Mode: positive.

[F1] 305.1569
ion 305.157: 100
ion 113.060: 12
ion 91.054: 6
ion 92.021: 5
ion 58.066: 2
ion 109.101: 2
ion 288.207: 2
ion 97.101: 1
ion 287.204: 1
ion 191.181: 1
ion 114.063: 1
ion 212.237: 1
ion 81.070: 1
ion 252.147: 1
[M+Na]+ of C12H26O7, probably Hexaethylene glycol, OCCOCCOCCOCCOCCOCCO. Class: Organooxygen compounds. Another ion of the same compound would help confirm this. Estimated probability 0.78. RT 2.8 min.
Assigned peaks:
  81.070: C6H9+
  91.054: C7H7+
  97.101: C7H13+
  109.101: C8H13+
  113.060: C6H9O2+
  305.157: C12H26NaO7+ (precursor)

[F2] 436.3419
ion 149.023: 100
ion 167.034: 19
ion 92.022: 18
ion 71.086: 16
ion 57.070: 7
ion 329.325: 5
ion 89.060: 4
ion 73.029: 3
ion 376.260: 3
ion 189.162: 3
Likely formula C26H42O4 ([M+NH4]+, ion C26H46NO4+). Class: Benzene and substituted derivatives. Estimated probability 0.91. RT 2.7 min.
Assigned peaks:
  57.070: C4H9+
  71.086: C5H11+
  149.023: C8H5O3+
  167.034: C8H7O4+
Chance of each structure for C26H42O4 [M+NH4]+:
  Dinonyl phthalate, CCCCCCCCCOC(=O)c1ccccc1C(=O)OCCCCCCCCC, p=0.11
  Octyl decyl phthalate, CCCCCCCCCCOC(=O)c1ccccc1C(=O)OCCCCCCCC, p=0.05
  1-O-heptyl 2-O-undecyl benzene-1,2-dicarboxylate, CCCCCCCCCCCOC(=O)c1ccccc1C(=O)OCCCCCCC, p=0.04
  bis(2-ethylheptyl) benzene-1,2-dicarboxylate, CCCCCC(CC)COC(=O)c1ccccc1C(=O)OCC(CC)CCCCC, p=0.03
  not listed, p=0.77

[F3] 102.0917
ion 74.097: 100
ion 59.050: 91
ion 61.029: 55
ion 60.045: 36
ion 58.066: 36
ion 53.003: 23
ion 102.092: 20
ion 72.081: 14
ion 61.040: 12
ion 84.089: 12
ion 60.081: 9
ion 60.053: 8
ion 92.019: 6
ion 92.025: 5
Best ion formula, uncertain: C5H12NO+. Estimated probability 0.90. RT 2.8 min.
Assigned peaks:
  58.066: C3H8N+ loss of C2H4O
  59.050: C3H7O+ loss of C2H5N
  60.045: C2H6NO+ loss of C3H6
  60.081: C3H10N+ loss of C2H2O
  72.081: C4H10N+ loss of CH2O
  74.097: C4H12N+ loss of CO
  102.092: C5H12NO+ (precursor)

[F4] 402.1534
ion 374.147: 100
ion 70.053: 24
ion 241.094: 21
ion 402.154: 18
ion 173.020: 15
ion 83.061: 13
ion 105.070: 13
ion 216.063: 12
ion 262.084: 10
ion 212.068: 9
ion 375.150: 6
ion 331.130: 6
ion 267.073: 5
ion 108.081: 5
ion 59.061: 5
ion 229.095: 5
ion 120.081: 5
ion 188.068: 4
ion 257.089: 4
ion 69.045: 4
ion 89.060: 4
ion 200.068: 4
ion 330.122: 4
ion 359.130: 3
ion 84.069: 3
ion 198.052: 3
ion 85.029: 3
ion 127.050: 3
Low-mass fragments fit 108.081 C7H10N+, 105.070 C8H9+, 83.061 C4H7N2+. No confident formula. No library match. RT 2.8 min.

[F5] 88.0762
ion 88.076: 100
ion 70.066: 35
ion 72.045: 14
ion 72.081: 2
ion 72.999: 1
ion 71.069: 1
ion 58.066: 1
Precursor loses H2O to 70.066. Low-mass fragments fit 72.045 C3H6NO+, 70.066 C4H8N+. No confident formula. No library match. RT 2.8 min.

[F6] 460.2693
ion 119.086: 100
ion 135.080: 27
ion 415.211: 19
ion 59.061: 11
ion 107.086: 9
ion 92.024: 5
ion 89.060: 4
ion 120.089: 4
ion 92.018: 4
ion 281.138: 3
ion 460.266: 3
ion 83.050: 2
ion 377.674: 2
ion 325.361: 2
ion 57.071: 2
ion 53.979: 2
Likely formula C26H34O6 ([M+NH4]+, ion C26H38NO6+). This scan alone may not settle the call. Estimated probability 0.76. RT 2.8 min.
Assigned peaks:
  107.086: C8H11+
  119.086: C9H11+
  135.080: C9H11O+
  460.266: C26H38NO6+ (precursor)

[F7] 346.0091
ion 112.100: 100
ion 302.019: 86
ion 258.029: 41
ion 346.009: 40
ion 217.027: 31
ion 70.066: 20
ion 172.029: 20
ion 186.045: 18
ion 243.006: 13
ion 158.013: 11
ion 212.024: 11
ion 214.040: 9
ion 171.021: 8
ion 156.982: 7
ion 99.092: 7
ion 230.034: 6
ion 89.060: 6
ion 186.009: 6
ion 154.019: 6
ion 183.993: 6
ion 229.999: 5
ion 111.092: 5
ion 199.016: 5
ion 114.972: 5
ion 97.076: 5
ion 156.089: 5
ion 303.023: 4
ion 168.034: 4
Precursor loses CO2 to 302.019. Low-mass fragments fit 111.092 C6H11N2+, 99.092 C5H11N2+, 89.060 C4H9O2+, 70.066 C4H8N+. No confident formula. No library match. RT 2.7 min.

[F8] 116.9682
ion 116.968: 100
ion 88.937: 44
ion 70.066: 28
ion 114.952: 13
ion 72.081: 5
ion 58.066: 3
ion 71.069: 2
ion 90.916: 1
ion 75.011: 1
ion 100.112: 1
Precursor loses C2H4 to 88.937. No confident formula. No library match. RT 2.7 min.

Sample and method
Mass spectrometer: Q-Exactive MS
Study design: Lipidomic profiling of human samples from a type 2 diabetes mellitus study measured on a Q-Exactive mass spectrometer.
Run type: pooled QC
Project: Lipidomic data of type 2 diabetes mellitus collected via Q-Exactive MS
